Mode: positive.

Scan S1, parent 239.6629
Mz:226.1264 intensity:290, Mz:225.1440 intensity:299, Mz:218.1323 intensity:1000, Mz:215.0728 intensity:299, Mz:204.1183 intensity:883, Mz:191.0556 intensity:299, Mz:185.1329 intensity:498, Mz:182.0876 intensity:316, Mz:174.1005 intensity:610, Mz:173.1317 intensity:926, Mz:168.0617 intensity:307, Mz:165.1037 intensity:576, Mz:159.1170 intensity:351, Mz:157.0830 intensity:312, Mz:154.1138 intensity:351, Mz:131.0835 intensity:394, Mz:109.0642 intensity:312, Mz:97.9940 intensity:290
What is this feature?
No formula scored well. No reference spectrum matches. It comes off at 7.3 min.

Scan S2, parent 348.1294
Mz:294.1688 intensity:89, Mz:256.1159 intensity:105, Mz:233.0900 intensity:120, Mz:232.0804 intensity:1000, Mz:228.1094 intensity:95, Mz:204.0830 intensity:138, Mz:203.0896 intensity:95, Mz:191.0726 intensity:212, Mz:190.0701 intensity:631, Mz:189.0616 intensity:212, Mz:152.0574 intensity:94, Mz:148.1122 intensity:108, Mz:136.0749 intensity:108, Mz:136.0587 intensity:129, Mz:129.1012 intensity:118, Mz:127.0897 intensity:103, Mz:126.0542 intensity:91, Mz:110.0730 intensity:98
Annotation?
Tentatively CC(=O)Cc1cnc2[nH]c3c(ncn3C3CC(O)C(CO)O3)c(=O)n12 (C15H17N5O5, [M+H]+). Estimated probability 0.69. It comes off at 3.2 min.
Possible structures for C15H17N5O5 [M+H]+ (probability): CC(=O)Cc1cnc2[nH]c3c(ncn3C3CC(O)C(CO)O3)c(=O)n12: 0.69; something else: 0.31
Assigned peaks: 126.0542 C6H8NO2+; 129.1012 C6H13N2O+; 136.0749 C8H10NO+; 148.1122 C10H14N+; 189.0616 C5H9N4O4+; 190.0701 C7H12NO5+; 203.0896 C9H15O5+; 232.0804 C10H10N5O2+

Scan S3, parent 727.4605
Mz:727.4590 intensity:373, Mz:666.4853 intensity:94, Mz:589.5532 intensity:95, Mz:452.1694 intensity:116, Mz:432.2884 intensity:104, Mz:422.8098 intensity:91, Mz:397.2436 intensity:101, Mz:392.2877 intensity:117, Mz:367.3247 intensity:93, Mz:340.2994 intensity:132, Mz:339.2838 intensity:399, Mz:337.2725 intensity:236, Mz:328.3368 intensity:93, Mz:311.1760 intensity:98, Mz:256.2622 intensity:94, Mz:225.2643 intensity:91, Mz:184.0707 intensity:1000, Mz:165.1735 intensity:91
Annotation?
No formula scored well. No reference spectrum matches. It comes off at 7.1 min.

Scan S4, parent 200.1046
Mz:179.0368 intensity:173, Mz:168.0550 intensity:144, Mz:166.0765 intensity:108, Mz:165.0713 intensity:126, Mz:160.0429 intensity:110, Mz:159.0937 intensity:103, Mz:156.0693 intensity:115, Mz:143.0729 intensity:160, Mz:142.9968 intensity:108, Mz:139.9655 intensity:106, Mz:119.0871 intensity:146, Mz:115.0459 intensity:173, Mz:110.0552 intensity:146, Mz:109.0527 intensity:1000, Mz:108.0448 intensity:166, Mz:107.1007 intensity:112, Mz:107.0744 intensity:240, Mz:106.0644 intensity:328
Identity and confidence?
Tentative formulas, best first: C13H14NO+, score 0.55. If right, neutral C13H13NO, [M+H]+. Under C13H14NO+: assigned ions: 108.0448 C6H6NO+, 106.0644 C7H8N+. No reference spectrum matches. It comes off at 5.5 min.

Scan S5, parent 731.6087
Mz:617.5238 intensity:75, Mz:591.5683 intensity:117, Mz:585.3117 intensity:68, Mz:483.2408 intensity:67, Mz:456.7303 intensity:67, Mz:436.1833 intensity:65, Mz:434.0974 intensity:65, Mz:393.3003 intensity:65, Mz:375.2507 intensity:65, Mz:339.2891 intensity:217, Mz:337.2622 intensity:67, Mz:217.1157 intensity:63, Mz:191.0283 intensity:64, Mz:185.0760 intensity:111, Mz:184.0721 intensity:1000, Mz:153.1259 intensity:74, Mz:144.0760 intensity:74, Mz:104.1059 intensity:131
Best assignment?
Small ions: 104.1059 C5H14NO+. No formula scored well. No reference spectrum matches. It comes off at 6.5 min.

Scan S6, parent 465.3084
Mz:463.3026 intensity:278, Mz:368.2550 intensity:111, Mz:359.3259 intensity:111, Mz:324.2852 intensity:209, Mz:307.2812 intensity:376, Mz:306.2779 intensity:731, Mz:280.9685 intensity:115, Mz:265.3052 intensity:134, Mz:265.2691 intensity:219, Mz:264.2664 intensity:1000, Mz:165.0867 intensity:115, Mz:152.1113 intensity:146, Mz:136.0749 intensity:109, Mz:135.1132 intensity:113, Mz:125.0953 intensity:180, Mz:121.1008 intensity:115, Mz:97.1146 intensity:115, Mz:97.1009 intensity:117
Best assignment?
Small ions: 121.1008 C9H13+, 97.1009 C7H13+. No formula scored well. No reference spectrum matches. It comes off at 6.1 min.

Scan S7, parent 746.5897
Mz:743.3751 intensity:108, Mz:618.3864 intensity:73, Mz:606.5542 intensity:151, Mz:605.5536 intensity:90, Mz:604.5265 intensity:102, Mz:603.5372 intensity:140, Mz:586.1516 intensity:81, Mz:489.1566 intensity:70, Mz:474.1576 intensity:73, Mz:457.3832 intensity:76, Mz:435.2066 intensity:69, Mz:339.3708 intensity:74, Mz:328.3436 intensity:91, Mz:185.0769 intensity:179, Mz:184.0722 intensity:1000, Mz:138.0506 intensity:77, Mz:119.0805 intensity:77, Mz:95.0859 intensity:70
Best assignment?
Small ions: 119.0805 C4H11N2O2+, 95.0859 C7H11+. No formula scored well. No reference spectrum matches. It comes off at 6.6 min.

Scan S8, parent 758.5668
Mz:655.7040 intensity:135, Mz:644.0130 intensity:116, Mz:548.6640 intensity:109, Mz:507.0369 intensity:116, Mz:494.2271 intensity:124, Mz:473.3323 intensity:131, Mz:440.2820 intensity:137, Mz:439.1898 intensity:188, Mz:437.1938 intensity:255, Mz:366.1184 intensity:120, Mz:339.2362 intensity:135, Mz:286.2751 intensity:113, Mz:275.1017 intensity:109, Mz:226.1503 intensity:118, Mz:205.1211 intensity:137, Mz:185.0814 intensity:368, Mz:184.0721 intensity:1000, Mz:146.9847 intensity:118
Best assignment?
Probably PC 34:2, C42H80NO8P, as [M+H]+. Estimated probability 0.90. It comes off at 5.9 min.
Assigned peaks: 146.9847 C4H4O4P+; 184.0721 C5H15NO4P+; 185.0814 C9H13O4+; 205.1211 C13H17O2+; 275.1017 C12H20O5P+

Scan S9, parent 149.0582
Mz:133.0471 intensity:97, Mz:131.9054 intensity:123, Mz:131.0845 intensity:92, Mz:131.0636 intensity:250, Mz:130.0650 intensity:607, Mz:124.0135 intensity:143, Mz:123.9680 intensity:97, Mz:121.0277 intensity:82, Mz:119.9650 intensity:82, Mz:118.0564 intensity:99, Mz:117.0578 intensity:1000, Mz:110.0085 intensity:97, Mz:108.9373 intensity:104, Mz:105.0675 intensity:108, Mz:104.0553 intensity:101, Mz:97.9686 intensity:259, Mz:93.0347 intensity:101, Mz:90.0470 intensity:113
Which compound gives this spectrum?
No formula scored well. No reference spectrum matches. It comes off at 4.2 min.

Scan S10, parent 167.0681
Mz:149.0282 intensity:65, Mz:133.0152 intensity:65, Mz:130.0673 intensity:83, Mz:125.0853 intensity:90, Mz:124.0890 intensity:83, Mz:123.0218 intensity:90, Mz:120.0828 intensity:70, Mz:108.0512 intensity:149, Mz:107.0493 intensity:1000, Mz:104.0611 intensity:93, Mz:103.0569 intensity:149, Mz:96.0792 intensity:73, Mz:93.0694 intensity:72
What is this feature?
C9H11O3+; most likely C9H10O3 as [M+H]+. No structure assigned. This scan alone may not settle the call. Estimated probability 0.79. It comes off at 3.4 min.
Possible structures for C9H10O3 [M+H]+ (probability): 3-(4-hydroxyphenyl)propionic acid, O=C(O)CCc1ccc(O)cc1: 0.31; something else: 0.69
Assigned peaks: 93.0694 C7H9+; 107.0493 C7H7O+

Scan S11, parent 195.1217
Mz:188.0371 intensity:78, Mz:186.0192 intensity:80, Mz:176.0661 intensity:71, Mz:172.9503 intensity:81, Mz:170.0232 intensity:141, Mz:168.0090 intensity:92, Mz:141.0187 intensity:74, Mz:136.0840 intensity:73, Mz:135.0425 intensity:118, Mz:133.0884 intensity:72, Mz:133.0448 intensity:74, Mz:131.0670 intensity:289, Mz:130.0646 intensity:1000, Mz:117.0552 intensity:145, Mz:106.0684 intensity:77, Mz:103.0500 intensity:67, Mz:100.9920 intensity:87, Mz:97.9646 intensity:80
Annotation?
No formula scored well. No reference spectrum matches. It comes off at 4.2 min.

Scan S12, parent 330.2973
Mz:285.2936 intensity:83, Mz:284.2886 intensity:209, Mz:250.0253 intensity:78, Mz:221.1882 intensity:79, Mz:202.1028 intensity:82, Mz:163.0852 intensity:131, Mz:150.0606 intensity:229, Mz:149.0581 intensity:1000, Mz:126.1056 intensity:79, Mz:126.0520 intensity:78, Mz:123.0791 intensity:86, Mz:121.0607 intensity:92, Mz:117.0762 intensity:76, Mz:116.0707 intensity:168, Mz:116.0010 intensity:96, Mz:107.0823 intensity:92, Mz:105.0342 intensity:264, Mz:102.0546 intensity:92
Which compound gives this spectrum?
Small ions: 116.0707 C5H10NO2+, 102.0546 C4H8NO2+. No formula scored well. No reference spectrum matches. It comes off at 6.3 min.

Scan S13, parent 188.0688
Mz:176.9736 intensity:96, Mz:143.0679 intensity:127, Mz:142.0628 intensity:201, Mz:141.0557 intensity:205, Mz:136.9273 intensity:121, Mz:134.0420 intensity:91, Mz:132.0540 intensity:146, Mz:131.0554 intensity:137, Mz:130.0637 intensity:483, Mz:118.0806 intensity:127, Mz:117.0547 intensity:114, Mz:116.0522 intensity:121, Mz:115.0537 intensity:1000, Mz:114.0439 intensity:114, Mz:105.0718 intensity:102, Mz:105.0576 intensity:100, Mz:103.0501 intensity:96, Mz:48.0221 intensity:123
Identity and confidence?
Tentative composition C11H10NO2+. Estimated probability 0.87. It comes off at 4.6 min.
Assigned peaks: 115.0537 C9H7+; 130.0637 C9H8N+; 141.0557 C10H7N+•

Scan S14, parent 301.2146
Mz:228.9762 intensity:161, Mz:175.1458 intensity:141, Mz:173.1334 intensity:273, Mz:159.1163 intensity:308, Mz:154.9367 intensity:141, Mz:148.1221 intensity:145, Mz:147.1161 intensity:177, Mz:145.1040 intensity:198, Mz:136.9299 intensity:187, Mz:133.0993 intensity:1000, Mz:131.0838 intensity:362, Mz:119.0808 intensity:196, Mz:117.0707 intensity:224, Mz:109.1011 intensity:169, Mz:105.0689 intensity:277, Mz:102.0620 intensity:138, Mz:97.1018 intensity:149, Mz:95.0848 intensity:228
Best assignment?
Small ions: 159.1163 C12H15+, 147.1161 C11H15+, 109.1011 C8H13+, 105.0689 C8H9+, 97.1018 C7H13+, 95.0848 C7H11+. No formula scored well. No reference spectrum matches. It comes off at 7.0 min.

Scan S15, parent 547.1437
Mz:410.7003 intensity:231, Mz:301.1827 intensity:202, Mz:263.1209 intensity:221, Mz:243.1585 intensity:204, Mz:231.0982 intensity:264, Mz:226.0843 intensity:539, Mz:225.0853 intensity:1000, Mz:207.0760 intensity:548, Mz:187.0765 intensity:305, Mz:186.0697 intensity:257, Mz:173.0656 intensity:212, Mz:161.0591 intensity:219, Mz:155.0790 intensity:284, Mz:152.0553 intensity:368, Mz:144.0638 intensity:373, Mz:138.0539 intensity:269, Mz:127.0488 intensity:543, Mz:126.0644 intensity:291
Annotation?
No formula scored well. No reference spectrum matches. It comes off at 3.2 min.

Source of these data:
Organism: Homo sapiens
Instrument: maXis
Material: cystic fibrosis sputum
Treatment: culture in medium at set pH
Clinical group: cystic fibrosis
Dose: pH 6.5
Dataset: WinCF pH Experiment Dec 2015
MassIVE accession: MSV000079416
